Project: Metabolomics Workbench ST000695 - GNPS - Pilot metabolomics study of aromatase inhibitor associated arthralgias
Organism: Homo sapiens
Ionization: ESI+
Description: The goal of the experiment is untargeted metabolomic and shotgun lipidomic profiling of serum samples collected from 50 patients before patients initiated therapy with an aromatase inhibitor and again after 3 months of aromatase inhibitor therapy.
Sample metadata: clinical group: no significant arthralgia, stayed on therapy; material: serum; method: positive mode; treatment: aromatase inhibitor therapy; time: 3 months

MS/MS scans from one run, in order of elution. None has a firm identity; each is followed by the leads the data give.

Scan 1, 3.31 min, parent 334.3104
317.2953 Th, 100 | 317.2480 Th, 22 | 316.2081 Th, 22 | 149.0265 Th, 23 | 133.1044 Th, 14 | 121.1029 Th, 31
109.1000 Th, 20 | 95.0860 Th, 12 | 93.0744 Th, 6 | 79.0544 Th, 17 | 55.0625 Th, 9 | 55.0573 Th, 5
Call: Small ions: 95.0860 C7H11+, 79.0544 C6H7+.

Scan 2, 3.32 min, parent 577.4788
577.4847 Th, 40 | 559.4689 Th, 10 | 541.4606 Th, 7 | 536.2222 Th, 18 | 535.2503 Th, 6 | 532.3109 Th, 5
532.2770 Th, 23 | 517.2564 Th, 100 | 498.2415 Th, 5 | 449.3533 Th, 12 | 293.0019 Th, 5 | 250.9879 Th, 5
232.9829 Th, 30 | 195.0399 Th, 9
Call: Ion formula probably C36H65O5+. This scan alone may not settle the call. Some main peaks are unassigned, so the spectrum may be mixed.

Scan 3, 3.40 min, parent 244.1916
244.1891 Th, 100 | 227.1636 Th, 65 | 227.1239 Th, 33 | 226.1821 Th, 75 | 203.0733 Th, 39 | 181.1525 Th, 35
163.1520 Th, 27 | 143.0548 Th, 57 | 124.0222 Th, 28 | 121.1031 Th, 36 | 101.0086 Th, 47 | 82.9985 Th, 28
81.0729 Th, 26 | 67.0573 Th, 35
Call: Ion formula probably C13H26NO3+. Some main peaks are unassigned, so the spectrum may be mixed.

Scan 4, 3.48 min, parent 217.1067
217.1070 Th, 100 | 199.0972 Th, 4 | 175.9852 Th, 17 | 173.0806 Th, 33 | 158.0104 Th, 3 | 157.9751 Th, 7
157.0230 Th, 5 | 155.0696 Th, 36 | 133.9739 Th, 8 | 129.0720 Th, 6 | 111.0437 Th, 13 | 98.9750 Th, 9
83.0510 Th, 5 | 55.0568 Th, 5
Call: Likely Lactone G (AA-DEG), O=C1CCCCC(=O)OCCOCCO1 or a close isomer (C10H16O5, [M+H]+). (p = 0.79).
Structure candidates, most likely first: Lactone G (AA-DEG), O=C1CCCCC(=O)OCCOCCO1 as [M+H]+: 0.33; bis(2-hydroxyethyl) hexanedioate, O=C(CCCCC(=O)OCCO)OCCO as [M+H-H2O]+: 0.07; not listed: 0.60
Annotated peaks: 217.1070 = C10H17O5+ (precursor); 199.0972 = C10H15O4+ loss of H2O; 173.0806 = C8H13O4+ loss of C2H4O; 155.0696 = C8H11O3+ loss of C2H6O2; 111.0437 = C6H7O2+

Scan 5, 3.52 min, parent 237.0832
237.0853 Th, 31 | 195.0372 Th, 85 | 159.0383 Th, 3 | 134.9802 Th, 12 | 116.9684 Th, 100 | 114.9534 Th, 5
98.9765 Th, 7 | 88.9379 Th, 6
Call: Reads as calcium adduct ion (CaC8H21O3S+). (p = 0.93)

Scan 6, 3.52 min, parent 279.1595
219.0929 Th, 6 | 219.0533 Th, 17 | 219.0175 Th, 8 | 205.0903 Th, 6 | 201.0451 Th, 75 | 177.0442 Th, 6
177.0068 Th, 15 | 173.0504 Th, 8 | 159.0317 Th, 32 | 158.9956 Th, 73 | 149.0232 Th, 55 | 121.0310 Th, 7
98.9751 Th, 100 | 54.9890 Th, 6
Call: Reads as calcium adduct ion (CaC10H27N2O4+). (p = 0.73)

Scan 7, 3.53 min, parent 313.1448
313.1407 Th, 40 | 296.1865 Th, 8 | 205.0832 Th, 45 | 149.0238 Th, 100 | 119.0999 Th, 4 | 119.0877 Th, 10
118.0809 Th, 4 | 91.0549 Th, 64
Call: Tentatively Benzyl butyl phthalate, CCCCOC(=O)c1ccccc1C(=O)OCc1ccccc1 or a related isomer (C19H20O4, [M+H]+). This scan alone may not settle the call. (p = 0.63).
Structure candidates for C19H20O4 [M+H]+, most likely first: Benzyl butyl phthalate, CCCCOC(=O)c1ccccc1C(=O)OCc1ccccc1: 0.63; not listed: 0.37
Annotated peaks: 313.1407 = C19H21O4+ (precursor); 149.0238 = C8H5O3+; 91.0549 = C7H7+

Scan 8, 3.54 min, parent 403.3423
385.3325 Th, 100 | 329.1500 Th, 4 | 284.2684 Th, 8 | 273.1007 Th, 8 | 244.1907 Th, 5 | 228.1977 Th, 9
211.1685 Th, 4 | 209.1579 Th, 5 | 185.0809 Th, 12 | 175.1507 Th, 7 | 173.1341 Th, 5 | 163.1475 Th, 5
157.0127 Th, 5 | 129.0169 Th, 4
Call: Ion C23H47O5+, likely [M+H]+ of C23H46O5; structure open. This scan alone may not settle the call. (p = 0.85).
Structure candidates for C23H46O5 [M+H]+, most likely first: [3-hydroxy-2,2-bis(hydroxymethyl)propyl] octadecanoate, CCCCCCCCCCCCCCCCCC(=O)OCC(CO)(CO)CO: 0.31; [2-hydroxy-3-(2-hydroxyethoxy)propyl] octadecanoate, CCCCCCCCCCCCCCCCCC(=O)OCC(O)COCCO: 0.06; CC(CCC(C(=O)OCC(CO)(CO)CO)C(C)CC(C)(C)C)CC(C)(C)C: 0.06; CC(C)CCCCCCCCCCCCCCC(=O)OCC(CO)(CO)CO: 0.04; not listed: 0.53
Annotated peaks: 385.3325 = C23H45O4+ loss of H2O; 173.1341 = C13H17+; 163.1475 = C12H19+

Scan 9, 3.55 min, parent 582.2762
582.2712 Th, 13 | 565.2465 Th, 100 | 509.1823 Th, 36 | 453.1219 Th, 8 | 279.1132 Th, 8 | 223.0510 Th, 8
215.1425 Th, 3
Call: Ion formula probably C29H46NO7P2+. (p = 0.59).
Annotated peaks: 582.2712 = C29H46NO7P2+ (precursor); 565.2465 = C29H43O7P2+ loss of NH3; 509.1823 = C25H35O7P2+ loss of C4H11N; 453.1219 = C21H27O7P2+

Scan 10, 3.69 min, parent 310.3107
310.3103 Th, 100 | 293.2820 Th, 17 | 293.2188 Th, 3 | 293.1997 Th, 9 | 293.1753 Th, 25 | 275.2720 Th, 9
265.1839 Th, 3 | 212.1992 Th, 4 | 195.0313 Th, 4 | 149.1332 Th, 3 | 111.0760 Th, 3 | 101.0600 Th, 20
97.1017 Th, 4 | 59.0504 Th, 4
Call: Composition C20H40NO+; not identified further. This scan alone may not settle the call.

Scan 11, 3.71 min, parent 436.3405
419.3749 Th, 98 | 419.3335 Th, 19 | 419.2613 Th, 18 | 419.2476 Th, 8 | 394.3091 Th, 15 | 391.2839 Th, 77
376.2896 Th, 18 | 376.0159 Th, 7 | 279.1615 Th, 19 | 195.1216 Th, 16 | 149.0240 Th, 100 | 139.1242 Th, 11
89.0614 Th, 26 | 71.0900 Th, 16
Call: Precursor loses C2H7N to 391.2839. Small ions: 139.1242 C8H15N2+.

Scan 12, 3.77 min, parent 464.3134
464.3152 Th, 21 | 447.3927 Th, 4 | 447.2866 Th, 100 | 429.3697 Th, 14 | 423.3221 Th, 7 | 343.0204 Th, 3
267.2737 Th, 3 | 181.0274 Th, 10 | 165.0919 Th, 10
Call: Formula candidates: C23H47NO6P+, score 0.70; C25H42N3O5+, score 0.12. If C23H47NO6P+: fragments: 447.2866 C23H44O6P+, 165.0919 C10H13O2+. Precursor loses NH3 to 447.2866.

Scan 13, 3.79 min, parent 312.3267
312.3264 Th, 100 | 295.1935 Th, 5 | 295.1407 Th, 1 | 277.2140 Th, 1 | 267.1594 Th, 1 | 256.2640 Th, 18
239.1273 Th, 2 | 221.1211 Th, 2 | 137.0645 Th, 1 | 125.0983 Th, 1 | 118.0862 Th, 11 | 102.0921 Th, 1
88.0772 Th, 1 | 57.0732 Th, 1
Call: Ion formula probably C20H42NO+. This spectrum alone may not be enough to confirm it. (p = 0.58).
Structure candidates for C20H41NO [M+H]+, most likely first: Icosanamide, CCCCCCCCCCCCCCCCCCCC(N)=O: 0.25; not listed: 0.75
Annotated peaks: 312.3264 = C20H42NO+ (precursor); 256.2640 = C16H34NO+ loss of C4H8

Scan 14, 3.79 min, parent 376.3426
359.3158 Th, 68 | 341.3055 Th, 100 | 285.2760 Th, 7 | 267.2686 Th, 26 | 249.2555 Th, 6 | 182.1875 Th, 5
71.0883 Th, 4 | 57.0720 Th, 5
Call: Ion formula probably C21H46NO4+. Another ion of the same compound would help confirm this. (p = 0.88).
Annotated peaks: 359.3158 = C21H43O4+ loss of NH3; 341.3055 = C21H41O3+ loss of H2O + NH3; 267.2686 = C18H35O+

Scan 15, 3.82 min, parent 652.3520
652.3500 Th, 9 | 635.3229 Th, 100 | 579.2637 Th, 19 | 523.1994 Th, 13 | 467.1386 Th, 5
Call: Ion formula probably C34H56NO7P2+. (p = 0.57).
Annotated peaks: 652.3500 = C34H56NO7P2+ (precursor); 635.3229 = C34H53O7P2+ loss of NH3; 579.2637 = C30H45O7P2+ loss of C4H11N; 523.1994 = C26H37O7P2+; 467.1386 = C22H29O7P2+

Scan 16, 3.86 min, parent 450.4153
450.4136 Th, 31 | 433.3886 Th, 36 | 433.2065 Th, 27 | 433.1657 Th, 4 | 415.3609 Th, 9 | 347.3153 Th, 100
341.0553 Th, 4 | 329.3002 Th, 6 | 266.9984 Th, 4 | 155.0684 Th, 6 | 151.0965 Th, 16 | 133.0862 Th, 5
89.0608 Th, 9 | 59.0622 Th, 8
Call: Ion C25H56NO5+, likely [M+NH4]+ of C25H52O5; structure open. (p = 0.79).
Annotated peaks: 450.4136 = C25H56NO5+ (precursor); 433.3886 = C25H53O5+ loss of NH3; 347.3153 = C20H43O4+; 151.0965 = C6H15O4+

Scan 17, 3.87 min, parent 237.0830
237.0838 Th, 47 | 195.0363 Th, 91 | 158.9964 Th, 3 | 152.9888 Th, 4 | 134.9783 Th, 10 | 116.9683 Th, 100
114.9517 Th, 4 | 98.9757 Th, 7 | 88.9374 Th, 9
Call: Reads as calcium adduct ion (CaC8H21O3S+). (p = 0.93)

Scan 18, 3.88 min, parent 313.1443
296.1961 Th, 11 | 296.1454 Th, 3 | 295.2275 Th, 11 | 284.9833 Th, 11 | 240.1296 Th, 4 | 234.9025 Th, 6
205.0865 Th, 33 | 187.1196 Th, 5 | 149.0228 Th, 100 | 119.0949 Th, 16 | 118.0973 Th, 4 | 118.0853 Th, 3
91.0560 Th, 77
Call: Tentatively Benzyl butyl phthalate, CCCCOC(=O)c1ccccc1C(=O)OCc1ccccc1 or a related isomer (C19H20O4, [M+H]+). This scan alone may not settle the call. (p = 0.64).
Structure candidates for C19H20O4 [M+H]+, most likely first: Benzyl butyl phthalate, CCCCOC(=O)c1ccccc1C(=O)OCc1ccccc1: 0.30; not listed: 0.70
Annotated peaks: 205.0865 = C12H13O3+; 149.0228 = C8H5O3+

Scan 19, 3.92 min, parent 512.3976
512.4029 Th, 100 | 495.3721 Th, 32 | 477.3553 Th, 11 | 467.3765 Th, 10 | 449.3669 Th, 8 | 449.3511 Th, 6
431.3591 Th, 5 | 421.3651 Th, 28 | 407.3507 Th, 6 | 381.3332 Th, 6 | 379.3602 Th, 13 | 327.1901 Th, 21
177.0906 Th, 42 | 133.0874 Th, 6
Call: Precursor loses NH3 to 495.3721, CH3NO to 467.3765.

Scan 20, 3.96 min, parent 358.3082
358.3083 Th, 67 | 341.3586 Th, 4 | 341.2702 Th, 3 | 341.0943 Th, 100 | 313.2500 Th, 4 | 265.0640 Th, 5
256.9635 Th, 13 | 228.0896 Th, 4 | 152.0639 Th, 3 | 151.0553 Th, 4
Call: Ion formula probably C22H41NNaO+. Another ion of the same compound would help confirm this. Some main peaks are unassigned, so the spectrum may be mixed.

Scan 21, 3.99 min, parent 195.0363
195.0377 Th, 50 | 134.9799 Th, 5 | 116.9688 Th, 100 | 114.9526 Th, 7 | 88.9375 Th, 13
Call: Likely inorganic or metal-containing ion. (p = 0.80)

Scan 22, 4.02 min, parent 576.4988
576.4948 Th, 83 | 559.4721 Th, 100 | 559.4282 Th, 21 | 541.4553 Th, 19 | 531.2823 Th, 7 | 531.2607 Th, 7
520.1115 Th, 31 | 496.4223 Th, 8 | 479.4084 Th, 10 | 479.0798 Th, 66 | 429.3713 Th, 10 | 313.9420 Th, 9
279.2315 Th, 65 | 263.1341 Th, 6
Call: Ion C36H66NO4+, likely [M+NH4]+ of C36H62O4; structure open. This scan alone may not settle the call. (p = 0.91).
Annotated peaks: 576.4948 = C36H66NO4+ (precursor); 559.4721 = C36H63O4+ loss of NH3; 479.4084 = C30H55O4+ loss of C6H11N; 429.3713 = C29H49O2+; 279.2315 = C18H31O2+

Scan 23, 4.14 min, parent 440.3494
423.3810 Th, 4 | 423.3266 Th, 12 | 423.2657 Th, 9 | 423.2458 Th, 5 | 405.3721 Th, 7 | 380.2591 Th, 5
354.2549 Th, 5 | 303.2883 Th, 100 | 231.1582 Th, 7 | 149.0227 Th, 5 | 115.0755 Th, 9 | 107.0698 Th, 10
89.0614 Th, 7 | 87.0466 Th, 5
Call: Precursor loses NH3 to 423.3266. Small ions: 107.0698 C4H11O3+.

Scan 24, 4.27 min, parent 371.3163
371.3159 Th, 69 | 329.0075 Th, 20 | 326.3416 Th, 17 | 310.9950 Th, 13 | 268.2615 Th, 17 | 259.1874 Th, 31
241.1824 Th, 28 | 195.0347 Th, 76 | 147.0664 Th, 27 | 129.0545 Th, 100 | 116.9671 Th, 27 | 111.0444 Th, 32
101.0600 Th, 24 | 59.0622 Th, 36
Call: Likely Di(2-ethylhexyl) adipate, CCCCC(CC)COC(=O)CCCCC(=O)OCC(CC)CCCC (C22H42O4, [M+H]+).

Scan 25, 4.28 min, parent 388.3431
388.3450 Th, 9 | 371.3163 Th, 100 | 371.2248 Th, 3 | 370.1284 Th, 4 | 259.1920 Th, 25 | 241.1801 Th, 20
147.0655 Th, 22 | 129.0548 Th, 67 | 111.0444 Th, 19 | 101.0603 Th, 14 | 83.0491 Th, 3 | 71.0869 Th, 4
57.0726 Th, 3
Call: Likely Di(2-ethylhexyl) adipate, CCCCC(CC)COC(=O)CCCCC(=O)OCC(CC)CCCC (C22H42O4, [M+NH4]+). Class: Fatty Acyls. (p = 0.85).
Structure candidates for C22H42O4 [M+NH4]+, most likely first: Di(2-ethylhexyl) adipate, CCCCC(CC)COC(=O)CCCCC(=O)OCC(CC)CCCC: 0.85; Dioctyl adipate, CCCCCCCCOC(=O)CCCCC(=O)OCCCCCCCC: 0.07; not listed: 0.08
Annotated peaks: 388.3450 = C22H46NO4+ (precursor); 371.3163 = C22H43O4+ loss of NH3; 259.1920 = C14H27O4+ (*OC(=O)CCCCC(=O)OCC(CC)CCCC); 147.0655 = C6H11O4+; 129.0548 = C6H9O3+; 111.0444 = C6H7O2+; 101.0603 = C5H9O2+

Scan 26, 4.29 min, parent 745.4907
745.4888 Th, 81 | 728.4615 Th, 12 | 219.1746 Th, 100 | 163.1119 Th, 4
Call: [M+NH4]+ of C44H61N3O6; best candidate, uncertain: CC(C)(C)c1cc(Cn2c(=O)n(Cc3cc(C(C)(C)C)c(O)c(C(C)(C)C)c3)c(=O)n(Cc3cc(C(C)(C)C)c(O)c(C(C)(C)C)c3)c2=O)ccc1O. Class: Benzene and substituted derivatives. (p = 0.67).
Structure candidates for C44H61N3O6 [M+NH4]+, most likely first: CC(C)(C)c1cc(Cn2c(=O)n(Cc3cc(C(C)(C)C)c(O)c(C(C)(C)C)c3)c(=O)n(Cc3cc(C(C)(C)C)c(O)c(C(C)(C)C)c3)c2=O)ccc1O: 0.67; not listed: 0.33
Annotated peaks: 745.4888 = C44H65N4O6+ (precursor); 728.4615 = C44H62N3O6+ loss of NH3; 219.1746 = C15H23O+

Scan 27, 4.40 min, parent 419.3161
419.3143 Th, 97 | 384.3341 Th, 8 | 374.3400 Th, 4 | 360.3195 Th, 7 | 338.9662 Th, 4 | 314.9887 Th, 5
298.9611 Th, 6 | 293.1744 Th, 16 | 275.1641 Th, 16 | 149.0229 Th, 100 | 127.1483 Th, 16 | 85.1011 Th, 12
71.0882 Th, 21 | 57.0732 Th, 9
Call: Ion C26H43O4+, likely [M+H]+ of C26H42O4; structure open. Class: Benzene and substituted derivatives. This scan alone may not settle the call. (p = 0.85).
Structure candidates for C26H42O4 [M+H]+, most likely first: Diisononyl phthalate, CC(C)CCCCCCOC(=O)c1ccccc1C(=O)OCCCCCCC(C)C: 0.09; Bis(3,5,5-trimethylhexyl) phthalate, CC(CCOC(=O)c1ccccc1C(=O)OCCC(C)CC(C)(C)C)CC(C)(C)C: 0.06; bis(4,6-dimethylheptyl) benzene-1,2-dicarboxylate, CC(C)CC(C)CCCOC(=O)c1ccccc1C(=O)OCCCC(C)CC(C)C: 0.05; bis(4,5,5-trimethylhexyl) benzene-1,2-dicarboxylate, CC(CCCOC(=O)c1ccccc1C(=O)OCCCC(C)C(C)(C)C)C(C)(C)C: 0.04; not listed: 0.76
Annotated peaks: 419.3143 = C26H43O4+ (precursor); 293.1744 = C17H25O4+; 275.1641 = C17H23O3+; 149.0229 = C8H5O3+; 127.1483 = C9H19+; 85.1011 = C6H13+

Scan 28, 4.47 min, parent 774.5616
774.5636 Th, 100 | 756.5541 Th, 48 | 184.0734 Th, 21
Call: A weak lead: PC 34:2;O, C42H80NO9P, [M+H]+. This scan alone may not settle the call. (p = 0.70).
Annotated peaks: 774.5636 = C42H81NO9P+ (precursor); 756.5541 = C42H79NO8P+ loss of H2O; 184.0734 = C5H15NO4P+

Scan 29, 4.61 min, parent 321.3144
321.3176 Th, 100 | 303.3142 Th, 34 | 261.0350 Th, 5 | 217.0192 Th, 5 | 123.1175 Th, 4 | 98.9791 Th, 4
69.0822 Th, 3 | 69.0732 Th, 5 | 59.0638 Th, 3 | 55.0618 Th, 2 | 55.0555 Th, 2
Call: Composition C22H41O+; not identified further. This scan alone may not settle the call.
